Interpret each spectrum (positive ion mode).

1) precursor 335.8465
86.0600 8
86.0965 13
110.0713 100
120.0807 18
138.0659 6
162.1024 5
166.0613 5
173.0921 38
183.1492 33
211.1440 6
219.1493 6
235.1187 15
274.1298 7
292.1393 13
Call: Small ions: 120.0807 C8H10N+, 110.0713 C5H8N3+, 86.0965 C5H12N+, 86.0600 C4H8NO+. Commonly read as 120.0807 (phenylalanine immonium), 110.0713 (histidine immonium), though other structures fit. Eluted at 91 s.

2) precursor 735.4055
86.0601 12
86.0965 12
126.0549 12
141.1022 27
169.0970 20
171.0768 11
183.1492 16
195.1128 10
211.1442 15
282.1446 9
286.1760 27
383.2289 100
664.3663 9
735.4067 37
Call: Small ions: 169.0970 C8H13N2O2+, 141.1022 C7H13N2O+, 126.0549 C6H8NO2+, 86.0965 C5H12N+, 86.0601 C4H8NO+. Eluted at 122 s.

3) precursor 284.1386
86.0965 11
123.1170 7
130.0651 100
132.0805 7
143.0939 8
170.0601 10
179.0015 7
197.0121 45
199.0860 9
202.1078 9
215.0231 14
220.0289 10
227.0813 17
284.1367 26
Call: Tentatively cyclo(L-Trp-L-Pro), O=C1NC(Cc2c[nH]c3ccccc23)C(=O)N2CCCC12 or a related isomer (C16H17N3O2, [M+H]+). Estimated probability 0.58. Eluted at 145 s.
Possible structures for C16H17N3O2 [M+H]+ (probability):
  cyclo(L-Trp-L-Pro), O=C1NC(Cc2c[nH]c3ccccc23)C(=O)N2CCCC12 (0.58)
  other (0.42)
Assigned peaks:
  m/z 86.0965 C5H12N+
  m/z 130.0651 C9H8N+
  m/z 132.0805 C9H10N+
  m/z 170.0601 C11H8NO+
  m/z 199.0860 C12H11N2O+ (C4H7NO lost)
  m/z 227.0813 C13H11N2O2+ (C3H7N lost)
  m/z 284.1367 C16H18N3O2+ (precursor)

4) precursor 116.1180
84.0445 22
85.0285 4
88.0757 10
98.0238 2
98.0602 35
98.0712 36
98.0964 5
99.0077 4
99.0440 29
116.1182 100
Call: The ion is C5H14N3+. This ion alone may not settle the call. Eluted at 24 s.

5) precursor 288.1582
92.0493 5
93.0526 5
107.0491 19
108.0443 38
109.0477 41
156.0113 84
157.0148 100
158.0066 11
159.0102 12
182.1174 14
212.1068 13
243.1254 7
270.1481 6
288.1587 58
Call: C17H22NO3+; most likely C17H21NO3 as [M+H]+. No structure assigned. This scan alone may not settle the call. Estimated probability 0.89. Eluted at 134 s.
Assigned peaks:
  m/z 92.0493 C6H6N+
  m/z 107.0491 C7H7O+
  m/z 108.0443 C6H6NO+
  m/z 182.1174 C10H16NO2+
  m/z 212.1068 C14H14NO+ (C3H8O2 lost)
  m/z 270.1481 C17H20NO2+ (H2O lost)
  m/z 288.1587 C17H22NO3+ (precursor)

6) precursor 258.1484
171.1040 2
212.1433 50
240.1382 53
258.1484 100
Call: C16H20NO2+; most likely C16H19NO2 as [M+H]+. No structure assigned. Estimated probability 0.89. Eluted at 144 s.
Possible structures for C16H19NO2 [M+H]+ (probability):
  7-quinolin-2-ylheptanoic acid, O=C(O)CCCCCCc1ccc2ccccc2n1 (0.14)
  other (0.86)
Assigned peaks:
  m/z 212.1433 C15H18N+ (CH2O2 lost)
  m/z 240.1382 C16H18NO+ (H2O lost)
  m/z 258.1484 C16H20NO2+ (precursor)

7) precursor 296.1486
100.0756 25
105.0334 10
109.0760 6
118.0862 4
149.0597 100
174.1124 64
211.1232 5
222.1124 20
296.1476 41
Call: C15H22NO5+; most likely C15H21NO5 as [M+H]+. No structure assigned. Class: Benzene and substituted derivatives. Estimated probability 0.86. Eluted at 113 s.
Assigned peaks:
  m/z 100.0756 C5H10NO+
  m/z 105.0334 C7H5O+
  m/z 118.0862 C5H12NO2+
  m/z 149.0597 C9H9O2+
  m/z 174.1124 C8H16NO3+
  m/z 222.1124 C12H16NO3+ (C3H6O2 lost)
  m/z 296.1476 C15H22NO5+ (precursor)

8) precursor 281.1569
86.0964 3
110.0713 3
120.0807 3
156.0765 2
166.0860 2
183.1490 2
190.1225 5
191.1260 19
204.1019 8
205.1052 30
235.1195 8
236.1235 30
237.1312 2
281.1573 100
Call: Ion formula probably C15H22NO4+. What was isolated is the M+1 isotope of that ion. Eluted at 58 s.

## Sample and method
Species: Homo sapiens
Mass spectrometer: Q Exactive
Preparation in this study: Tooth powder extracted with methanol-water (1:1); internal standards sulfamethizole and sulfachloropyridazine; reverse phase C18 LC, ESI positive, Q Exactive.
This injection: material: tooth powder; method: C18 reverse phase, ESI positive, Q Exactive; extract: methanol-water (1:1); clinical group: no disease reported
Title: phase2 1000 teeth
Accession: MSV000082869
